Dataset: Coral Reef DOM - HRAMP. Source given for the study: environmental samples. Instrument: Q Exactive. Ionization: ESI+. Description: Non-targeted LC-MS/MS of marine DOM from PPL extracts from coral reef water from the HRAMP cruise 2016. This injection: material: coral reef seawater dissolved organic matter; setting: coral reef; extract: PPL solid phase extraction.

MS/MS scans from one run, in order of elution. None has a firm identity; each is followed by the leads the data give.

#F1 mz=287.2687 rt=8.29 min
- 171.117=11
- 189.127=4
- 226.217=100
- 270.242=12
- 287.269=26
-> No annotation.

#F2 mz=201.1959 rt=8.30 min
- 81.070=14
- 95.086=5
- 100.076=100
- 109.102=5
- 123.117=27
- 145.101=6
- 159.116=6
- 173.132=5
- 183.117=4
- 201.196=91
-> Low-mass fragments fit 100.076 C5H10NO+.

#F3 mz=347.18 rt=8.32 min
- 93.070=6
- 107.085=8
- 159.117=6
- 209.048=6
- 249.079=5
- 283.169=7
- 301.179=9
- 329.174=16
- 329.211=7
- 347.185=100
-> Low-mass fragments fit 159.117 C12H15+, 107.085 C8H11+, 93.070 C7H9+.

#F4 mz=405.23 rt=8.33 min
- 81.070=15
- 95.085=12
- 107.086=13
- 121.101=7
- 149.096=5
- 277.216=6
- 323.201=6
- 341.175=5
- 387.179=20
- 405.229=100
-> Low-mass fragments fit 149.096 C10H13O+, 121.101 C9H13+, 107.086 C8H11+, 95.085 C7H11+, 81.070 C6H9+.

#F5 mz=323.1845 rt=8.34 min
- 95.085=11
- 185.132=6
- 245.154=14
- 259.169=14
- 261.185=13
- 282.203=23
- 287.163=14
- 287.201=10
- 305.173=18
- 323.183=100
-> Low-mass fragments fit 95.085 C7H11+.

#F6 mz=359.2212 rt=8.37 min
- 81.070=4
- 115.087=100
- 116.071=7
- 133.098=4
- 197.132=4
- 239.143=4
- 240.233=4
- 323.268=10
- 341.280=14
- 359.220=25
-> Low-mass fragments fit 116.071 C5H10NO2+, 115.087 C5H11N2O+.

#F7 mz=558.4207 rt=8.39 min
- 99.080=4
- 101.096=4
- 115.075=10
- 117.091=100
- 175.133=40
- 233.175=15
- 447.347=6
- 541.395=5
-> Low-mass fragments fit 117.091 C6H13O2+, 115.075 C6H11O2+.

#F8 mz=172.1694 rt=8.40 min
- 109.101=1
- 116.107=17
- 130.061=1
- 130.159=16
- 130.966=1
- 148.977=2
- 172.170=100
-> Low-mass fragments fit 130.159 C8H20N+, 116.107 C6H14NO+.

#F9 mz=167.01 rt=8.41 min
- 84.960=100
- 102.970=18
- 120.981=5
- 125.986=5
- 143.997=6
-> Probably not a sample metabolite as such: calcium adduct ion, CaC3H8N2O2Na+.

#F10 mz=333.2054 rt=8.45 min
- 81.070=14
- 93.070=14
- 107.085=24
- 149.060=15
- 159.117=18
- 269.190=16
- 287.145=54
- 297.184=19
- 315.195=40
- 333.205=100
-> Low-mass fragments fit 159.117 C12H15+, 107.085 C8H11+, 93.070 C7H9+, 81.070 C6H9+.

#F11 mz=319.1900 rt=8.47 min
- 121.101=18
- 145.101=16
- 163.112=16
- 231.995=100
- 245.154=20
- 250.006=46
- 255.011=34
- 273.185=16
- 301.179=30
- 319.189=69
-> Low-mass fragments fit 163.112 C11H15O+, 145.101 C11H13+, 121.101 C9H13+.

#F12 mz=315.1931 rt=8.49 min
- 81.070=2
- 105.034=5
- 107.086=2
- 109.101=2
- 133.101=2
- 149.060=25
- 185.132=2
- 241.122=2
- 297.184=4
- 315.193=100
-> Low-mass fragments fit 133.101 C10H13+, 109.101 C8H13+, 107.086 C8H11+, 81.070 C6H9+.

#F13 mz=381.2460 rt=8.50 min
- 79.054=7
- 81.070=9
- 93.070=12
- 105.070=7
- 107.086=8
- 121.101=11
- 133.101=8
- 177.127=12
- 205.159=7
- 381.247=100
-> Low-mass fragments fit 133.101 C10H13+, 121.101 C9H13+, 107.086 C8H11+, 105.070 C8H9+, 93.070 C7H9+, 81.070 C6H9+, 79.054 C6H7+.

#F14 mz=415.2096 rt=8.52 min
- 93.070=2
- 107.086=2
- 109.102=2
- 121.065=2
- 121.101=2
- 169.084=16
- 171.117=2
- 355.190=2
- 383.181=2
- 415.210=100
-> Low-mass fragments fit 171.117 C13H15+, 121.101 C9H13+, 121.065 C8H9O+, 109.102 C8H13+, 107.086 C8H11+, 93.070 C7H9+.

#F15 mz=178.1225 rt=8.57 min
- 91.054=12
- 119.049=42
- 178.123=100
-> Low-mass fragments fit 91.054 C7H7+.
